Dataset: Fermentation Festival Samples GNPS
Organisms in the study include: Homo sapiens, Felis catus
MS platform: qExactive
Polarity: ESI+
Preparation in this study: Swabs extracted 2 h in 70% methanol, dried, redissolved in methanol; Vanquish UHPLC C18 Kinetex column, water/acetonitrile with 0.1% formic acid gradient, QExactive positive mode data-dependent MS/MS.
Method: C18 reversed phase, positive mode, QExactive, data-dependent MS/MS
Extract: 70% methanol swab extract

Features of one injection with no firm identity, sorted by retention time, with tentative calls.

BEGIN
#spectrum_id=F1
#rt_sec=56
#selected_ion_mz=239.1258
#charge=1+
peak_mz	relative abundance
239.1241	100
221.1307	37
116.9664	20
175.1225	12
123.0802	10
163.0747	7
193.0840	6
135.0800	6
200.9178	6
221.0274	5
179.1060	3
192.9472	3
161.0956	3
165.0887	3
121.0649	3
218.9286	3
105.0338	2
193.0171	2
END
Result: No confident match or formula.

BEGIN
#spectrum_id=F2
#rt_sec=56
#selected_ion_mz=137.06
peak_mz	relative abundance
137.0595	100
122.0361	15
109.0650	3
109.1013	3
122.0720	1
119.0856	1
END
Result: Low-mass fragments fit 109.0650 C7H9O+.

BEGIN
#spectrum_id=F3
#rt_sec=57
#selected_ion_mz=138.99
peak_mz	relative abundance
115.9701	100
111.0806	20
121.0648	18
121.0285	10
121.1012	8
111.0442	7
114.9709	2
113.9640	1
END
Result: Not annotated.

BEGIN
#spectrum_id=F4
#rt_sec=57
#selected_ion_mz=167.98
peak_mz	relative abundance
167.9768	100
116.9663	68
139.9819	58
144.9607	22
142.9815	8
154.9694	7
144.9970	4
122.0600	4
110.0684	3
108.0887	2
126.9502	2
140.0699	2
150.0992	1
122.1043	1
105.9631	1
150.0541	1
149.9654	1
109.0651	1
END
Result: Likely inorganic or metal-containing ion.

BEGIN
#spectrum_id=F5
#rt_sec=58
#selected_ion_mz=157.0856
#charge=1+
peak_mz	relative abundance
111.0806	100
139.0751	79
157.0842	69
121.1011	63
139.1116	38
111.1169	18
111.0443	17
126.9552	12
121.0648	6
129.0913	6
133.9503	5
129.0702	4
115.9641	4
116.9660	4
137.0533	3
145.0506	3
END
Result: Low-mass fragments fit 129.0913 C7H13O2+, 111.0806 C7H11O+, 111.0443 C6H7O2+.

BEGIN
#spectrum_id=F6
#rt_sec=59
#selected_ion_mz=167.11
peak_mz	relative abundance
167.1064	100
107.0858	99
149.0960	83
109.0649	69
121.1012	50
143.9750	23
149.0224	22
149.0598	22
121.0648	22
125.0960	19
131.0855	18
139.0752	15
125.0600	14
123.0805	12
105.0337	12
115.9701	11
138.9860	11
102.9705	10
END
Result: No confident match or formula.

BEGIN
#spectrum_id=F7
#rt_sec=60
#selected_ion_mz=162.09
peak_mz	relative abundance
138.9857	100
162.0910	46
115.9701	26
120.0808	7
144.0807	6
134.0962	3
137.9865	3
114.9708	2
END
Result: Low-mass fragments fit 144.0807 C10H10N+, 120.0808 C8H10N+.

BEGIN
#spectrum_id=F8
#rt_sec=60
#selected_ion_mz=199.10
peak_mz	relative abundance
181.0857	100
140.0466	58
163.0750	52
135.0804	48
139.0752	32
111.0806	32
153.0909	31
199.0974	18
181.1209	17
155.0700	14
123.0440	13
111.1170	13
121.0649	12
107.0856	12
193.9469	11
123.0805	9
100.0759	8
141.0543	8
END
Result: Low-mass fragments fit 111.1170 C8H15+, 107.0856 C8H11+.

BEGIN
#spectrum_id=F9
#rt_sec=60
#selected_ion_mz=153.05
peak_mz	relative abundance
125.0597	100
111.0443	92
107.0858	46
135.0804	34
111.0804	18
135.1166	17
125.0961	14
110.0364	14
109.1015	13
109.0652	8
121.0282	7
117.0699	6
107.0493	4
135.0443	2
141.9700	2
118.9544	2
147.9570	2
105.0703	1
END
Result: Unknown.

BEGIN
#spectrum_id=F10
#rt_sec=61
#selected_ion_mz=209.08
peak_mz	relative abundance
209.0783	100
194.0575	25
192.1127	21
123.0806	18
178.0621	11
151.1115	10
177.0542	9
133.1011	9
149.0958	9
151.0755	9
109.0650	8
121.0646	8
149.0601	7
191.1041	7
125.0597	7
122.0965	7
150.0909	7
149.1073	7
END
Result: Low-mass fragments fit 133.1011 C10H13+, 125.0597 C7H9O2+, 123.0806 C8H11O+, 109.0650 C7H9O+.

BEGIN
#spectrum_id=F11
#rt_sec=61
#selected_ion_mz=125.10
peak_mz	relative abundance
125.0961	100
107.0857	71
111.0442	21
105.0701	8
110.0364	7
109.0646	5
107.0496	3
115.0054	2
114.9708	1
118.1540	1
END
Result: No confident match or formula.

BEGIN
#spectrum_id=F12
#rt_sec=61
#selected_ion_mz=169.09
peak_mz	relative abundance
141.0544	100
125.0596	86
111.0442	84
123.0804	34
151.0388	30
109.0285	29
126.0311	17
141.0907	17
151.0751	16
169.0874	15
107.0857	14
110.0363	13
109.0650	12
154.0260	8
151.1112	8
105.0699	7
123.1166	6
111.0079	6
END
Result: Low-mass fragments fit 123.1166 C9H15+.

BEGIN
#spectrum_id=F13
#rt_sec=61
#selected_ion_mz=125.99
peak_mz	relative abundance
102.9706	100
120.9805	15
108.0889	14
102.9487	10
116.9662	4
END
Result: Likely inorganic or metal-containing ion.

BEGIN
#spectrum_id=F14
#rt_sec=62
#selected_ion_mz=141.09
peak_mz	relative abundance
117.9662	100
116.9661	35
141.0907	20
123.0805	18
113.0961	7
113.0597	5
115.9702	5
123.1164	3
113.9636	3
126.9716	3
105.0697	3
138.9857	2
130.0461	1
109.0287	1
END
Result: Low-mass fragments fit 123.0805 C8H11O+, 113.0961 C7H13O+, 113.0597 C6H9O2+.

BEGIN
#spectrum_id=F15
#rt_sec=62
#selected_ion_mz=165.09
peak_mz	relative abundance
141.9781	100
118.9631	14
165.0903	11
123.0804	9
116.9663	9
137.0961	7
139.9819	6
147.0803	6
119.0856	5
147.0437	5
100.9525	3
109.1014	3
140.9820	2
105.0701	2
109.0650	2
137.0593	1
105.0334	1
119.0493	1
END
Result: Low-mass fragments fit 137.0961 C9H13O+, 119.0856 C9H11+.

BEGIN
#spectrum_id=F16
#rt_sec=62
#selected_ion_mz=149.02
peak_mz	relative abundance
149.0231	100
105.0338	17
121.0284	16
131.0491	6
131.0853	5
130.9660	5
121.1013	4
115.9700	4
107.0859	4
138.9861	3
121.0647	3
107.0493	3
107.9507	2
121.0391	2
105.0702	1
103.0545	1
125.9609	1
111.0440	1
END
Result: No confident match or formula.

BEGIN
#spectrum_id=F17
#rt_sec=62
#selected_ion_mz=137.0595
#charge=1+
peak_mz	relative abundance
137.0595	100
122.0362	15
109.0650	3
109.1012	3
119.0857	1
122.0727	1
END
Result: Low-mass fragments fit 109.0650 C7H9O+.

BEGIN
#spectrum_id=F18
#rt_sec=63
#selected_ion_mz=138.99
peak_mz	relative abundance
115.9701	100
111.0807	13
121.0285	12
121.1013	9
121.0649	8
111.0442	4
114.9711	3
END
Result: No annotation.

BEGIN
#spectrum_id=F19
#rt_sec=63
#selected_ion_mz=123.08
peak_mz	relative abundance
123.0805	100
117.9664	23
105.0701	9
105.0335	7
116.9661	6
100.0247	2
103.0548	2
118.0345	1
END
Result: Low-mass fragments fit 105.0701 C8H9+.

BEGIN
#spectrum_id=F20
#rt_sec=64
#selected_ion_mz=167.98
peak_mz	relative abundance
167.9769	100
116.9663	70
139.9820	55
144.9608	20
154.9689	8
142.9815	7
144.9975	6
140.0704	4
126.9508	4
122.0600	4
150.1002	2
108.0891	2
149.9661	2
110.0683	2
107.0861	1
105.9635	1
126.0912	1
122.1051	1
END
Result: Likely inorganic or metal-containing ion.

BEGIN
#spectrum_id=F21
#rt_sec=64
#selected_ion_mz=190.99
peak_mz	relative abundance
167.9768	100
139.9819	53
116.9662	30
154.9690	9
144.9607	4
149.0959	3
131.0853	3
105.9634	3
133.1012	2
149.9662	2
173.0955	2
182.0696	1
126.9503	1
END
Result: Likely inorganic or metal-containing ion.

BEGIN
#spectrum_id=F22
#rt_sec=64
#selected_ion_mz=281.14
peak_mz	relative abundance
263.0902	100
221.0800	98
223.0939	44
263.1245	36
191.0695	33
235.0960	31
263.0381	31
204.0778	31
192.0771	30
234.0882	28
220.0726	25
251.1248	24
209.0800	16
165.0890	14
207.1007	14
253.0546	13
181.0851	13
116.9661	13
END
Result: Reads as calcium adduct ion (CaC12H26O3Na+).

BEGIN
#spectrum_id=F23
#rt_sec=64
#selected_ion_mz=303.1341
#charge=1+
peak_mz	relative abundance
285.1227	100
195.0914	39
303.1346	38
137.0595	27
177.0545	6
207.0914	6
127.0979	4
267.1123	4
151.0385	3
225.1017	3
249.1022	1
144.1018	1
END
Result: Unknown.

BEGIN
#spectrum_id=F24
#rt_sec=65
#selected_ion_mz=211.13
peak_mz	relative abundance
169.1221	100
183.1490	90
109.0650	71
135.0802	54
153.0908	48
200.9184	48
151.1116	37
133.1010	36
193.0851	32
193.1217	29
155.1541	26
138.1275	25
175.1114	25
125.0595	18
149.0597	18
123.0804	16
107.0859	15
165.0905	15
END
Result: Low-mass fragments fit 138.1275 C9H16N+.

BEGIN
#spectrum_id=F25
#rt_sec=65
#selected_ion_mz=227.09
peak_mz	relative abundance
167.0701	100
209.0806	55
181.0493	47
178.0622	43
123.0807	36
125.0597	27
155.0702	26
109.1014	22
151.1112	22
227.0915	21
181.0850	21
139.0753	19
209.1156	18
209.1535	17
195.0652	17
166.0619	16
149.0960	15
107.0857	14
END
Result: Low-mass fragments fit 125.0597 C7H9O2+, 123.0807 C8H11O+, 109.1014 C8H13+, 107.0857 C8H11+.
